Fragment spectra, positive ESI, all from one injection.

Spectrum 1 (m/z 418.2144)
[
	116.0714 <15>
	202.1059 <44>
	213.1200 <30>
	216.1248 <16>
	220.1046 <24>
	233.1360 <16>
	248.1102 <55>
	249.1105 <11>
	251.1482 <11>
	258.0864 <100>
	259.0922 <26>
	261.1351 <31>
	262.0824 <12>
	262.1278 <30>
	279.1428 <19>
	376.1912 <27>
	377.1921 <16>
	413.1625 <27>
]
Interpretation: Fragments with one fitting formula: 116.0714 C5H10NO2+. tR 173 s.

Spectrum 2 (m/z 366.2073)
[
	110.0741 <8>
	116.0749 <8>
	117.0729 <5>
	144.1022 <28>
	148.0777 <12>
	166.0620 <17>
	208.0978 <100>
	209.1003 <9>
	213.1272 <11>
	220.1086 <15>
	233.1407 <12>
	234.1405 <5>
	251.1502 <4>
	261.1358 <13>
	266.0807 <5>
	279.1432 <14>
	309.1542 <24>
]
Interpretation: Tentative composition C23H28NO3+. A better scan would help confirm this. (p = 0.71). tR 177 s.
Annotated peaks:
  144.1022 C7H14NO2+
  166.0620 C9H10O3+•
  208.0978 C11H14NO3+
  213.1272 C15H17O+
  233.1407 C14H19NO2+•
  261.1358 C15H19NO3+•
  266.0807 C16H12NO3+

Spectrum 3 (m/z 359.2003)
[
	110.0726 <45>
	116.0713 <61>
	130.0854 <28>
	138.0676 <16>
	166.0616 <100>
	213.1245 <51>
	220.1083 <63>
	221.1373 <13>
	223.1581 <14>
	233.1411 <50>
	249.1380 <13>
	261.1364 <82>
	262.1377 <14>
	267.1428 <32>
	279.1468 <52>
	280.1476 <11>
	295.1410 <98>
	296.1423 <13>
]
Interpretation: Fragments with one fitting formula: 116.0713 C5H10NO2+. tR 174 s.

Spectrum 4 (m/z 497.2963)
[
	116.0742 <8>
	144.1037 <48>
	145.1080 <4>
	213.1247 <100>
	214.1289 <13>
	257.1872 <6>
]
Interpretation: Tentative composition C24H41N4O7+. (p = 0.83). tR 176 s.
Annotated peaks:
  213.1247 C10H17N2O3+
  257.1872 C13H25N2O3+

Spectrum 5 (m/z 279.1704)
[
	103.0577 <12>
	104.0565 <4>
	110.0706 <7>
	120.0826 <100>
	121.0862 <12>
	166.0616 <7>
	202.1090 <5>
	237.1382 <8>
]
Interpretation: Ion formula C15H23N2O3+; adduct and structure open. A better scan would help confirm this. Much of the strong signal is not assigned to this ion. tR 175 s.

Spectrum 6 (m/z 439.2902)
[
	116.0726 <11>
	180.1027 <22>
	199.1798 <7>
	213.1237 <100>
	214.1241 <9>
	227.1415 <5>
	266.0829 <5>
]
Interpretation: Tentatively CCC(C)C(N)C(=O)NC(CC(C)C)C(=O)N1CCCC1C(=O)N1CCCC1C(=O)O or a related isomer (C22H38N4O5, [M+H]+). (p = 0.51). tR 169 s.
Annotated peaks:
  180.1027 C10H14NO2+
  213.1237 C10H17N2O3+
Structure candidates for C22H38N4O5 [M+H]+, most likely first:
  CCC(C)C(N)C(=O)NC(CC(C)C)C(=O)N1CCCC1C(=O)N1CCCC1C(=O)O 15%
  CCC(C)C(NC(=O)C(N)CC(C)C)C(=O)N1CCCC1C(=O)N1CCCC1C(=O)O (in silico) 5%
  CCC(C)C(N)C(=O)NC(C(=O)N1CCCC1C(=O)N1CCCC1C(=O)O)C(C)CC (in silico) 4%
  CC(C)CC(N)C(=O)NC(CC(C)C)C(=O)N1CCCC1C(=O)N1CCCC1C(=O)O (in silico) 4%
  something else 72%

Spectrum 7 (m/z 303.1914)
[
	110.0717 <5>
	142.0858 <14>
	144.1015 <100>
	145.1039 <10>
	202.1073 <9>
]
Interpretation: Tentative composition C14H27N2O5+. A better scan would help confirm this. (p = 0.75). tR 167 s.
Annotated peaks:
  142.0858 C7H12NO2+
  144.1015 C7H14NO2+
  202.1073 C9H16NO4+

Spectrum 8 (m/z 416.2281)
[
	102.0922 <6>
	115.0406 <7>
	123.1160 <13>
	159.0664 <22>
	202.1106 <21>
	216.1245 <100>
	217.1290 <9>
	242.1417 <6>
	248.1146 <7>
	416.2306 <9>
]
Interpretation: Likely formula C20H33NO8 ([M+H]+, ion C20H34NO8+). A better scan would help confirm this. (p = 0.86). tR 170 s.
Annotated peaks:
  102.0922 C5H12NO+
  159.0664 C7H11O4+
  216.1245 C10H18NO4+
  248.1146 C10H18NO6+
  416.2306 precursor

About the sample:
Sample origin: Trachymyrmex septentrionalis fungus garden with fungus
Acquired on: maXis
Strain: JKS1884
Extract: dichloromethane-methanol 2:1
Method: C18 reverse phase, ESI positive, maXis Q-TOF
Material: fungus garden
Title: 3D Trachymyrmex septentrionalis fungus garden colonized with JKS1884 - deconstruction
